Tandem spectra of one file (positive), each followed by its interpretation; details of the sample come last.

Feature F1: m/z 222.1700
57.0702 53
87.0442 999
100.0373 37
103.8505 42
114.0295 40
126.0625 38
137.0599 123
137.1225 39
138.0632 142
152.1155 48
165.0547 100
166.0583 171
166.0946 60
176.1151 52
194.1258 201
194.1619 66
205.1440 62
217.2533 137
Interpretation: Ion formula probably C10H24NO4+. Observed at 1241 s.
Peak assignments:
  m/z 205.1440 C10H21O4+ loss of NH3
  m/z 87.0442 C4H7O2+ loss of C6H17NO2
  m/z 57.0702 C4H9+ loss of C6H15NO4

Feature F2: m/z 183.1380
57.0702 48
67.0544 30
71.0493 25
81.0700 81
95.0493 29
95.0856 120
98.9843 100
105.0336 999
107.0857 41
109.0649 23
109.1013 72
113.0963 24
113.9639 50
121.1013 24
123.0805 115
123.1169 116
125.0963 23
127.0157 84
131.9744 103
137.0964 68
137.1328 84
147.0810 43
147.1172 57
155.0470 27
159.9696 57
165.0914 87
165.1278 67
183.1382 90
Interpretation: Likely formula C11H18O2 ([M+H]+, ion C11H19O2+). Some main peaks are unassigned, so the spectrum may be mixed. Observed at 1243 s.

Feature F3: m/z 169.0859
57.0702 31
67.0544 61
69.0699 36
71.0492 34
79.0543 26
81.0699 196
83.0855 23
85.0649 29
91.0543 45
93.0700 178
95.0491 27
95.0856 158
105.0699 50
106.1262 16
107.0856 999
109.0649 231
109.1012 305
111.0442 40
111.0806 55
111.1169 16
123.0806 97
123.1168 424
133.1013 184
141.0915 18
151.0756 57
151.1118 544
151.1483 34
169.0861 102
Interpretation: Likely formula C9H12O3 ([M+H]+, ion C9H13O3+). Observed at 1244 s.
Peak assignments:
  m/z 169.0861 C9H13O3+ (precursor)
  m/z 151.0756 C9H11O2+ loss of H2O
  m/z 123.0806 C8H11O+ loss of CH2O2
  m/z 111.0806 C7H11O+ loss of C2H2O2
  m/z 111.0442 C6H7O2+ loss of C3H6O
  m/z 109.0649 C7H9O+ loss of C2H4O2
  m/z 107.0856 C8H11+ loss of CH2O3
  m/z 105.0699 C8H9+ loss of CH2O2 + H2O
  m/z 95.0856 C7H11+ loss of C2H2O3
  m/z 93.0700 C7H9+ loss of C2H4O3
  m/z 91.0543 C7H7+ loss of C2H6O3
  m/z 81.0699 C6H9+ loss of C3H4O3
  m/z 67.0544 C5H7+ loss of C4H6O3

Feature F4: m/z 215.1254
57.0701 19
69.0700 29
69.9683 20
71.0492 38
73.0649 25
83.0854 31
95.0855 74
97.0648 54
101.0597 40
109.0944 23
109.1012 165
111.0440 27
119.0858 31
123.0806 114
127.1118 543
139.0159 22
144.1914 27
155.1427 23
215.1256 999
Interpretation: Ranked ion formulas (unconfirmed): C9H20NaO4+ (82% of fragment height). Observed at 1245 s.

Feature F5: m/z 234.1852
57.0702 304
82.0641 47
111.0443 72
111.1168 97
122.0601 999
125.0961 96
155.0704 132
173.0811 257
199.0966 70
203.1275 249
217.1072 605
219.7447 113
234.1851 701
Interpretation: Likely formula C15H23NO ([M+H]+, ion C15H24NO+). Observed at 1246 s.

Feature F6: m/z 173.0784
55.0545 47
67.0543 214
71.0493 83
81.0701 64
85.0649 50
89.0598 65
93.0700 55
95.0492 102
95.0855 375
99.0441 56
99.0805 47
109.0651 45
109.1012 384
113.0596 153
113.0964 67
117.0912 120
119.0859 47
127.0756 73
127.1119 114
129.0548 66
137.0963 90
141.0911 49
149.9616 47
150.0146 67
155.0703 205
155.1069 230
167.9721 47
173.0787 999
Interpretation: Likely formula C6H14O4 ([M+Na]+, ion C6H14NaO4+). Observed at 1255 s.

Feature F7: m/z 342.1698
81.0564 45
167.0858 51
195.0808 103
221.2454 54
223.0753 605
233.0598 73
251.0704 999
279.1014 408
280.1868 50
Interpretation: Likely formula C20H20O4 ([M+NH4]+, ion C20H24NO4+). Observed at 1256 s.
Peak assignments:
  m/z 279.1014 C18H15O3+ loss of C2H9NO
  m/z 223.0753 C15H11O2+ loss of C5H13NO2
  m/z 195.0808 C14H11O+ loss of C6H13NO3
  m/z 167.0858 C13H11+ loss of C7H13NO4

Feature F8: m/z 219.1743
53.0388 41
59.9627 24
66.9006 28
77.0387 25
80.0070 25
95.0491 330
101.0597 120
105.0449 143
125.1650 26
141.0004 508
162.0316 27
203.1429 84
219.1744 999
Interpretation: Ion formula probably C15H23O+. Observed at 1259 s.

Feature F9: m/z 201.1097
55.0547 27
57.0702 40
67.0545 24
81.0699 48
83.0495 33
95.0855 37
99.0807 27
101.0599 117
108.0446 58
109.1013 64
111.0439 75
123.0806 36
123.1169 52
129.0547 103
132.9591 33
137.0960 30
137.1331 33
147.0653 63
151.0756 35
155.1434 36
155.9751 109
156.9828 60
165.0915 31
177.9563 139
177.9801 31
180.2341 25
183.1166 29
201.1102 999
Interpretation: Possibly a dimer of the ion at 101.0599. Small ions: 129.0547 C6H9O3+, 57.0702 C4H9+. Observed at 1260 s.

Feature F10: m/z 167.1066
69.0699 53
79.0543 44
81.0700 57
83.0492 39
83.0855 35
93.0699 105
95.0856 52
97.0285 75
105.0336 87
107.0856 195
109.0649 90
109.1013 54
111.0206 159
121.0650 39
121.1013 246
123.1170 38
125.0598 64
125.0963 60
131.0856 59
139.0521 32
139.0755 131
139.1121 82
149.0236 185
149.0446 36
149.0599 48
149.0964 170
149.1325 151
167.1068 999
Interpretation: Likely formula C10H14O2 ([M+H]+, ion C10H15O2+). Observed at 1261 s.
Peak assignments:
  m/z 167.1068 C10H15O2+ (precursor)
  m/z 149.0964 C10H13O+ loss of H2O
  m/z 139.1121 C9H15O+ loss of CO
  m/z 139.0755 C8H11O2+ loss of C2H4
  m/z 131.0856 C10H11+ loss of 2 H2O
  m/z 125.0963 C8H13O+ loss of C2H2O
  m/z 125.0598 C7H9O2+ loss of C3H6
  m/z 123.1170 C9H15+ loss of CO2
  m/z 121.1013 C9H13+ loss of CH2O2
  m/z 121.0650 C8H9O+ loss of C2H6O
  m/z 109.1013 C8H13+ loss of C2H2O2
  m/z 109.0649 C7H9O+ loss of C3H6O
  m/z 107.0856 C8H11+ loss of C2H4O2
  m/z 105.0336 C7H5O+ loss of C3H10O
  m/z 97.0285 C5H5O2+ loss of C5H10
  m/z 95.0856 C7H11+ loss of C3H4O2
  m/z 93.0699 C7H9+ loss of C3H6O2
  m/z 83.0855 C6H11+ loss of C4H4O2
  m/z 83.0492 C5H7O+ loss of C5H8O
  m/z 81.0700 C6H9+ loss of C4H6O2
  m/z 79.0543 C6H7+ loss of C4H8O2
  m/z 69.0699 C5H9+ loss of C5H6O2

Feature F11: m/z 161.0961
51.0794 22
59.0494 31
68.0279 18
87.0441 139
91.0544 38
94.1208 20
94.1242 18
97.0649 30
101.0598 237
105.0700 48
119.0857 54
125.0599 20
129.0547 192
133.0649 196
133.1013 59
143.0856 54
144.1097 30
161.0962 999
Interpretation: The ion is C11H13O+. Observed at 1261 s.

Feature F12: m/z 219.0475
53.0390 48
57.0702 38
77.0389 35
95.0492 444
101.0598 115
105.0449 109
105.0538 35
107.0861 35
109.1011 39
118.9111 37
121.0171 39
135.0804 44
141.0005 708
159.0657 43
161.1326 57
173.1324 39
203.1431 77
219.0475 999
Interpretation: Likely Diphenylsulfone, O=S(=O)(c1ccccc1)c1ccccc1 (C12H10O2S, [M+H]+). Likely class: Benzene and substituted derivatives. Observed at 1262 s.
Structure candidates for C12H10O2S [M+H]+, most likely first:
  Diphenylsulfone, O=S(=O)(c1ccccc1)c1ccccc1 0.86
  other 0.14
Peak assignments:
  m/z 219.0475 C12H11O2S+ (precursor)
  m/z 141.0005 C6H5O2S+ (*S(=O)(=O)c1ccccc1)
  m/z 95.0492 C6H7O+ loss of C6H4OS
  m/z 77.0389 C6H5+ phenyl
  m/z 53.0390 C4H5+ loss of C8H6O2S

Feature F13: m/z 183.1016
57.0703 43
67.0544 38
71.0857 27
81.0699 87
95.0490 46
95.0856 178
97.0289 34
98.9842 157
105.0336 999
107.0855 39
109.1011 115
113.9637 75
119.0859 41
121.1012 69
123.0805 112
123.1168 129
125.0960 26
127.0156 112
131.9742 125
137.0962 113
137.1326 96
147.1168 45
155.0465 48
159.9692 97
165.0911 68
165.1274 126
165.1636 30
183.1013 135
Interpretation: Likely formula C10H14O3 ([M+H]+, ion C10H15O3+). Observed at 1264 s.
Peak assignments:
  m/z 183.1013 C10H15O3+ (precursor)
  m/z 165.0911 C10H13O2+ loss of H2O
  m/z 137.0962 C9H13O+ loss of CH2O2
  m/z 123.0805 C8H11O+ loss of C2H4O2
  m/z 121.1012 C9H13+ loss of CH2O3
  m/z 119.0859 C9H11+ loss of CH2O2 + H2O
  m/z 109.1011 C8H13+ loss of C2H2O3
  m/z 105.0336 C7H5O+ loss of C3H10O2
  m/z 95.0856 C7H11+ loss of C3H4O3
  m/z 95.0490 C6H7O+ loss of C4H8O2
  m/z 81.0699 C6H9+ loss of C4H6O3
  m/z 57.0703 C4H9+ loss of C6H6O3

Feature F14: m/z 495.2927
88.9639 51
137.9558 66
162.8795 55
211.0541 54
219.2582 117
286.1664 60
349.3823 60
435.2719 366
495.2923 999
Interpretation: Ion formula probably C25H44NaO8+. Observed at 1264 s.

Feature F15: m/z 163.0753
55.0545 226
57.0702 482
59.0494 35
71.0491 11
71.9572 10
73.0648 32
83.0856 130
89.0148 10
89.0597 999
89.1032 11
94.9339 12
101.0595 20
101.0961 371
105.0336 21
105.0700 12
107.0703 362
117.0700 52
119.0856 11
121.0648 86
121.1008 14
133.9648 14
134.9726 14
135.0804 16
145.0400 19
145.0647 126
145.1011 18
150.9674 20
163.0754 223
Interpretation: The ion is C10H11O2+. Observed at 1265 s.

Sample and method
Method: laboratory 24
Run type: blank
Dataset: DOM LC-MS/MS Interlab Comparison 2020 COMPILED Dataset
Keywords: Dissolved Organic Matter, interlab comparison
